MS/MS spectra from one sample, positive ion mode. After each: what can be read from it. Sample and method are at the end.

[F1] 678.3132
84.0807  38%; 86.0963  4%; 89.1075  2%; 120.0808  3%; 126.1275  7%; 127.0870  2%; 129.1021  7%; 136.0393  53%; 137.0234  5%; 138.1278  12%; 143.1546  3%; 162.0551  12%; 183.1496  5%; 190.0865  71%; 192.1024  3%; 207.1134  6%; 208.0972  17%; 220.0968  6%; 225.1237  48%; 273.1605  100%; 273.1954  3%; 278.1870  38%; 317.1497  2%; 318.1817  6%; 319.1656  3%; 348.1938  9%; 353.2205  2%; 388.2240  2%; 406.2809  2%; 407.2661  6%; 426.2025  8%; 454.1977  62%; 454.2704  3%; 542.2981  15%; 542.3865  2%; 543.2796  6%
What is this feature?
By mass alone: 138.1278 C9H16N+, 129.1021 C6H13N2O+, 126.1275 C8H16N+, 84.0807 C5H10N+. Commonly read as 84.0807 (lysine or pipecolate immonium), though other structures fit. No confident formula. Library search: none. Retention time: 437 s.

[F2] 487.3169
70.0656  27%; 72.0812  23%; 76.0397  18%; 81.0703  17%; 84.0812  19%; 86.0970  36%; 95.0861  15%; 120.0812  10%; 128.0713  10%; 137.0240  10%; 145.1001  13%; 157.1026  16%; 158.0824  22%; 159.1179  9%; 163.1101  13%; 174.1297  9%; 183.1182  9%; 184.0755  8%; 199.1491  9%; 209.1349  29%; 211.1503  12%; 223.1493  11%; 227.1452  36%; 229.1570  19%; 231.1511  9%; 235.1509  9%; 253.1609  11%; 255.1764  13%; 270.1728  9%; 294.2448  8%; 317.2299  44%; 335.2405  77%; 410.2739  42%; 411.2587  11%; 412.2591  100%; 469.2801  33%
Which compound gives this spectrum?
Best ion formula, uncertain: C28H43N2O5+. This scan alone may not settle the call. Retention time: 437 s.

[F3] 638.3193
84.0807  17% = C5H10N+; 86.0964  4%; 110.0601  2%; 128.0707  1%; 129.1024  3%; 137.0235  1%; 152.1071  21% = C9H14NO+; 180.1022  5% = C10H14NO2+; 197.1288  5% = C10H17N2O2+; 205.0976  4%; 206.0816  9% = C11H12NO3+; 223.1082  16% = C11H15N2O3+; 235.1082  7% = C12H15N2O3+; 238.0979  1%; 263.1027  1%; 263.1396  2%; 265.1191  2%; 266.0927  1%; 271.1091  1%; 289.1191  5% = C15H17N2O4+; 289.1550  1%; 291.0987  2%; 306.1821  10% = C16H24N3O3+; 351.2031  38% = C17H27N4O4+; 374.2072  2%; 398.1360  5%; 416.1463  3%; 417.2154  2%; 462.3277  1%; 469.2091  2%; 470.1924  5% = C24H28N3O7+; 487.2187  100% = C24H31N4O7+; 502.3024  3%; 638.3214  5% = C33H44N5O8+ (precursor)
Annotation?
Likely formula C33H43N5O8 ([M+H]+, ion C33H44N5O8+). (p = 0.84). Retention time: 438 s.

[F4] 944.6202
147.9293  1%; 158.0806  2%; 209.1313  2%; 225.1633  2%; 227.1427  5% = C16H19O+; 235.1486  2%; 253.1586  5% = C18H21O+; 301.0891  2%; 302.1725  2%; 317.2257  11% = C24H29+; 328.1909  6% = C20H26NO3+; 335.2364  69% = C24H31O+; 337.2516  2%; 353.2465  15%; 354.2498  3%; 371.2578  5% = C24H35O3+; 372.2606  5%; 410.2690  50% = C26H36NO3+; 428.2130  2%; 428.2793  95% = C26H38NO4+; 428.3481  2%; 446.2896  32% = C26H40NO5+; 464.2996  100% = C26H42NO6+; 481.3260  14% = C26H45N2O6+
What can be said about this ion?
Tentatively 7-oxo-glycodeoxycholate, CC(CCC(=O)NCC(=O)O)C1CCC2C3C(=O)CC4CC(O)CCC4(C)C3CC(O)C12C (C26H41NO6, [2M+NH4]+). Another ion of the same compound would help confirm this. (p = 0.55). Retention time: 439 s.

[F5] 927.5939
136.0246  3%; 158.0818  6% = C7H12NO3+; 199.1475  3%; 209.1335  4% = C16H17+; 227.1453  10%; 235.1523  7%; 253.1607  10%; 253.1962  4%; 296.7496  3%; 317.2298  18%; 328.1894  6%; 335.2403  100%; 353.2509  16%; 410.2737  58% = C19H40NO8+; 428.2848  95% = C19H42NO9+; 446.2958  22% = C34H38+•; 462.2606  6%; 464.3053  23% = C29H40N2O3+•; 488.3011  7% = C28H42NO6+; 489.3048  8% = C25H45O9+
Which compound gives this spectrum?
Composition C52H83N2O12+; not identified further. (p = 0.97). Retention time: 439 s.
Chance of each structure for C26H41NO6 [2M+H]+: 7-oxo-glycodeoxycholate, CC(CCC(=O)NCC(=O)O)C1CCC2C3C(=O)CC4CC(O)CCC4(C)C3CC(O)C12C: 0.30; not listed: 0.70

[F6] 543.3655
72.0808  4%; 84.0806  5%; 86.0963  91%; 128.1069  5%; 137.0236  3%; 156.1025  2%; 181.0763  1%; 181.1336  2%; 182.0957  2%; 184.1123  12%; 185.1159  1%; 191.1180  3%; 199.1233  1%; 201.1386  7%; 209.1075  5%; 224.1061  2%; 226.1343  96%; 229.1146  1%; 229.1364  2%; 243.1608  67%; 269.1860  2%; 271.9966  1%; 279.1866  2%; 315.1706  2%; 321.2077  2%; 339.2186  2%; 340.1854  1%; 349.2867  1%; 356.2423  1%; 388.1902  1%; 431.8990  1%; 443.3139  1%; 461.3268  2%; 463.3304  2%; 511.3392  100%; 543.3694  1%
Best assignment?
Mass differences fit CH4O to 511.3392. By mass alone: 86.0963 C5H12N+. Commonly read as 86.0963 (leucine or isoleucine immonium), though other structures fit. No confident formula. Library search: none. Retention time: 439 s.

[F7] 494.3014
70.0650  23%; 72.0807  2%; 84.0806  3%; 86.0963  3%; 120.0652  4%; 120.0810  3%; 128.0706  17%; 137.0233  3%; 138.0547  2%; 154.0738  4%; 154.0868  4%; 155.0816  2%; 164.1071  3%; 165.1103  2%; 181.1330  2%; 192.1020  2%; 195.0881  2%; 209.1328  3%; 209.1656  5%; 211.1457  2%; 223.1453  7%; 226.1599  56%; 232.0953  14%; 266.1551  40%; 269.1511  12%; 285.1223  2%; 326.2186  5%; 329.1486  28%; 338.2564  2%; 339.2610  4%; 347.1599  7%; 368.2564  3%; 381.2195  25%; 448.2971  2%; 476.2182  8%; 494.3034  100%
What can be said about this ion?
By mass alone: 164.1071 C10H14NO+, 154.0868 C8H12NO2+, 128.0706 C6H10NO2+, 120.0652 C4H10NO3+, 86.0963 C5H12N+, 84.0806 C5H10N+, 70.0650 C4H8N+. Commonly read as 70.0650 (proline immonium), though other structures fit. No confident formula. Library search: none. Retention time: 439 s.

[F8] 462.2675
70.0648  36% = C4H8N+; 81.0695  11% = C6H9+; 86.0961  17% = C5H12N+; 93.0695  9% = C7H9+; 95.0852  10% = C7H11+; 107.0852  11% = C8H11+; 119.0852  10% = C9H11+; 126.0216  100% = C2H8NO3S+; 130.0649  12% = C9H8N+; 132.1016  9% = C6H14NO2+; 133.1008  9% = C10H13+; 145.1009  13% = C11H13+; 147.1164  9% = C11H15+; 157.1010  9% = C12H13+; 159.1166  23% = C12H15+; 161.1322  9% = C12H17+; 178.1590  18% = C12H20N+; 185.1324  15% = C14H17+; 199.1479  26% = C15H19+; 208.0638  39% = C7H14NO4S+; 209.1321  41% = C16H17+; 211.1483  13% = C16H19+; 213.1637  26% = C16H21+; 225.1638  12% = C17H21+; 227.1431  39% = C16H19O+; 227.1796  21% = C17H23+; 229.1580  9% = C16H21O+; 241.1950  15% = C18H25+; 295.2425  13% = C22H31+; 319.2424  51% = C24H31+; 331.1622  9%; 337.2526  87% = C24H33O+; 345.1787  11%; 358.1984  16%; 444.2502  10%; 462.2643  36% = C26H40NO4S+ (precursor)
Identity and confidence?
Best ion formula, uncertain: C26H40NO4S+. (p = 0.64). Retention time: 440 s.

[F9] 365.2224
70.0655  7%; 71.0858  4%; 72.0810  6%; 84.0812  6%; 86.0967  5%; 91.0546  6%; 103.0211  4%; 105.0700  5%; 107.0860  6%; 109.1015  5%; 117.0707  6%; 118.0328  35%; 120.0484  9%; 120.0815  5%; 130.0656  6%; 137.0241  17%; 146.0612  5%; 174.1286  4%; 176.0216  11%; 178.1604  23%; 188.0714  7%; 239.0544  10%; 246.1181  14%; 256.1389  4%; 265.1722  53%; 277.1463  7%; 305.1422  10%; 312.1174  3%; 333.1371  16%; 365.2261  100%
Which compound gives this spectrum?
By mass alone: 130.0656 C9H8N+, 109.1015 C8H13+, 107.0860 C8H11+, 105.0700 C8H9+, 91.0546 C7H7+, 86.0967 C5H12N+, 84.0812 C5H10N+, 72.0810 C4H10N+, 71.0858 C5H11+, 70.0655 C4H8N+. No confident formula. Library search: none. Retention time: 440 s.

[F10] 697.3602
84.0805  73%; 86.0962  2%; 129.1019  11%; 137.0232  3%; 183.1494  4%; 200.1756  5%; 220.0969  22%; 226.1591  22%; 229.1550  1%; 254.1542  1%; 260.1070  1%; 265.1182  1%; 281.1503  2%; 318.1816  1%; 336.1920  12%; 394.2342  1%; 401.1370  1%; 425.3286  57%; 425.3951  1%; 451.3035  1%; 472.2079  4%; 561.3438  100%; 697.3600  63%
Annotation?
By mass alone: 129.1019 C6H13N2O+, 84.0805 C5H10N+. Commonly read as 84.0805 (lysine or pipecolate immonium), though other structures fit. No confident formula. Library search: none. Retention time: 440 s.

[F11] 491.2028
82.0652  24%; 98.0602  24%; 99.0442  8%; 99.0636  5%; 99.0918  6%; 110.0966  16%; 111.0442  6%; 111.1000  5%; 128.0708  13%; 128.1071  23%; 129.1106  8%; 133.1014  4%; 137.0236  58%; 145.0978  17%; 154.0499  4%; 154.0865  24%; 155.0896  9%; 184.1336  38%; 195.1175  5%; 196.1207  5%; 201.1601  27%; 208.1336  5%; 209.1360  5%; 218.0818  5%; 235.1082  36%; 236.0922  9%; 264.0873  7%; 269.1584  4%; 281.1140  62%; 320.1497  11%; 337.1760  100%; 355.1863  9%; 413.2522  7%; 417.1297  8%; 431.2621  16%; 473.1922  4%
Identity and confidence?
Tentative formulas, best first: C24H31N2O9+ (93% of fragment height). If right, neutral C24H30N2O9, [M+H]+. Under C24H31N2O9+: peaks explained: 473.1922 C24H29N2O8+, 417.1297 C20H21N2O8+, 355.1863 C17H27N2O6+, 337.1760 C17H25N2O5+, 320.1497 C17H22NO5+, 281.1140 C13H17N2O5+, 264.0873 C13H14NO5+, 236.0922 C12H14NO4+, 235.1082 C12H15N2O3+, 218.0818 C12H12NO3+, 208.1336 C12H18NO2+, 201.1601 C10H21N2O2+, 195.1175 C15H15+, 184.1336 C10H18NO2+, 154.0865 C8H12NO2+, 154.0499 C7H8NO3+, 145.0978 C6H13N2O2+, 137.0236 C7H5O3+, 133.1014 C10H13+, 128.1071 C7H14NO+, 128.0708 C6H10NO2+, 111.0442 C6H7O2+, 110.0966 C7H12N+, 99.0918 C5H11N2+, 99.0442 C5H7O2+, 98.0602 C5H8NO+, 82.0652 C5H8N+. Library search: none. Retention time: 441 s.

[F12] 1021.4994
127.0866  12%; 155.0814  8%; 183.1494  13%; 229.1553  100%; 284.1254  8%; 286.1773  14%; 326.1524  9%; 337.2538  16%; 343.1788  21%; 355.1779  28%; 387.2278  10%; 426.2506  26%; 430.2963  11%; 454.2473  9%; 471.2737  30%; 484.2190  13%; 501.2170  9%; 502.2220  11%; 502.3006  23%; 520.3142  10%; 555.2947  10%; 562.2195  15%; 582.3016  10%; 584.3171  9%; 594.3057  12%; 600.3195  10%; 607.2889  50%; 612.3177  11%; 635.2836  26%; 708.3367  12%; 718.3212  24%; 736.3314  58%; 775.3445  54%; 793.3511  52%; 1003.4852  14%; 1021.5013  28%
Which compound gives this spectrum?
By mass alone: 155.0814 C7H11N2O2+, 127.0866 C6H11N2O+. No confident formula. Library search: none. Retention time: 442 s.

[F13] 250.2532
55.0542  9% = C4H7+; 57.0699  4% = C4H9+; 67.0541  6% = C5H7+; 69.0698  12% = C5H9+; 71.0855  6% = C5H11+; 79.0541  5% = C6H7+; 81.0698  9% = C6H9+; 86.0963  23% = C5H12N+; 91.0541  10% = C7H7+; 93.0699  6% = C7H9+; 95.0855  8% = C7H11+; 96.0807  9% = C6H10N+; 107.0854  9% = C8H11+; 108.0809  7% = C7H10N+; 109.1011  12% = C8H13+; 121.1010  6% = C9H13+; 123.1169  5% = C9H15+; 124.1121  5% = C8H14N+; 136.0619  4%; 136.1122  9% = C9H14N+; 138.1278  9% = C9H16N+; 150.1276  10% = C10H16N+; 152.1435  8% = C10H18N+ (loss of C7H14); 163.1482  4% = C12H19+ (loss of C5H13N); 164.1437  5% = C11H18N+ (loss of C6H14); 166.1229  13%; 166.1593  5% = C11H20N+ (loss of C6H12); 178.1593  30% = C12H20N+ (loss of C5H12); 180.1749  28% = C12H22N+ (loss of C5H10); 182.0500  4%; 192.1752  8% = C13H22N+ (loss of C4H10); 194.1906  7% = C13H24N+ (loss of C4H8); 206.1906  18% = C14H24N+ (loss of C3H8); 208.2065  6% = C14H26N+ (loss of C3H6); 220.2065  20% = C15H26N+ (loss of C2H6); 250.2531  100% = C17H32N+ (precursor)
Annotation?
Likely formula C17H31N ([M+H]+, ion C17H32N+). (p = 0.83). Retention time: 442 s.

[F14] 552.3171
81.0334  7% = C5H5O+; 81.0697  6% = C6H9+; 89.0595  4% = C4H9O2+; 93.0697  4% = C7H9+; 95.0490  5% = C6H7O+; 98.0599  54% = C5H8NO+; 99.0439  40% = C5H7O2+; 107.0854  7% = C8H11+; 110.0962  9% = C7H12N+; 119.0853  6% = C9H11+; 121.1010  6% = C9H13+; 128.1068  10% = C7H14NO+; 141.0547  4% = C7H9O3+; 145.1011  6% = C11H13+; 147.1168  4% = C11H15+; 150.0912  10% = C9H12NO+; 154.0861  33% = C8H12NO2+; 157.1009  4% = C12H13+; 159.1168  6% = C12H15+; 161.1324  5% = C12H17+; 173.1325  5% = C13H17+; 180.1383  7% = C11H18NO+; 199.1477  5% = C15H19+; 208.1332  15% = C12H18NO2+; 268.1542  16% = C14H22NO4+; 290.2115  8% = C18H28NO2+; 316.2272  35% = C20H30NO2+; 327.1957  6% = C21H27O3+; 398.2691  18% = C25H36NO3+; 424.2486  6% = C26H34NO4+; 442.2583  27% = C26H36NO5+; 460.2684  55% = C26H38NO6+ (loss of C3H8O3); 492.2941  100% = C27H42NO7+ (loss of C2H4O2); 502.2787  4% = C28H40NO7+ (loss of CH6O2); 520.2889  7% = C28H42NO8+ (loss of CH4O); 552.3167  5% = C29H46NO9+ (precursor)
What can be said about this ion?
[M+H]+ of C29H45NO9; a weak lead is COC(=O)CC1CC(C)(O)C(O)C(C=CC(C)=CCC2OC(C)C(NC(=O)C=CC(C)OC(C)=O)CC2C)O1 or something close to it. (p = 0.51). Retention time: 444 s.

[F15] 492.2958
70.0655  50% = C4H8N+; 72.0811  19% = C4H10N+; 81.0703  17% = C6H9+; 84.0813  23% = C5H10N+; 86.0967  18% = C5H12N+; 89.0602  11%; 95.0499  10% = C6H7O+; 95.0857  12% = C7H11+; 98.0607  100% = C5H8NO+; 99.0447  56% = C5H7O2+; 99.0639  20%; 100.0478  11%; 105.0703  11% = C8H9+; 107.0862  16% = C8H11+; 109.1021  12% = C8H13+; 117.0704  14% = C9H9+; 121.1019  11% = C9H13+; 133.1015  12% = C10H13+; 136.0765  12% = C8H10NO+; 137.0246  17%; 145.1021  15% = C11H13+; 147.1173  12% = C11H15+; 150.0924  23% = C9H12NO+; 154.0872  38% = C8H12NO2+; 164.1084  79%; 180.1394  16%; 192.1039  36%; 208.1352  35%; 209.1385  25% = C9H21O5+; 229.1573  21%; 237.2001  11%; 299.2404  13%; 317.2337  31% = C17H33O5+; 334.2112  11%; 336.2426  20%; 461.2786  20% = C26H39NO6+•
What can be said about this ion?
[M+H]+ of C27H41NO7; a weak lead is CC(=O)OC(C)C=CC(=O)NC1CC(C)C(CC=C(C)C=CC2OC(C)CC3(CO3)C2O)OC1C or something close to it. (p = 0.50). Retention time: 444 s.

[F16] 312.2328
67.0541  6% = C5H7+; 69.0698  3% = C5H9+; 70.0651  1%; 71.0854  3%; 72.0806  60% = C4H10N+; 79.0541  3%; 81.0697  7% = C6H9+; 83.0857  1%; 86.0963  5% = C5H12N+; 91.0541  1%; 93.0697  5% = C7H9+; 95.0854  3%; 97.0647  1%; 98.0595  1%; 105.0699  2%; 107.0854  3%; 109.1009  2%; 111.0804  1%; 118.0861  14%; 121.1012  2%; 125.0960  1%; 132.1018  1%; 133.1008  1%; 135.1167  2%; 149.1324  2%; 152.1066  1%; 159.1169  1%; 169.0883  1%; 212.1072  4% = C14H14NO+; 213.1147  3%; 238.1810  1%; 242.1139  1%; 242.1540  81% = C16H20NO+ (loss of C5H10); 266.2122  3%; 282.1853  2%; 312.2322  100% = C21H30NO+ (precursor)
Annotation?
Best ion formula, uncertain: C21H30NO+. (p = 0.63). Retention time: 445 s.

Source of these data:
Source: Burkholderia
Acquired on: Orbitrap ID-X
Preparation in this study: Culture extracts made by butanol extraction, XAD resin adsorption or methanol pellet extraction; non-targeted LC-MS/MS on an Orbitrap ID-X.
Sample: extract: butanol; medium: 2S4G; method: Orbitrap ID-X LC-MS/MS
Dataset: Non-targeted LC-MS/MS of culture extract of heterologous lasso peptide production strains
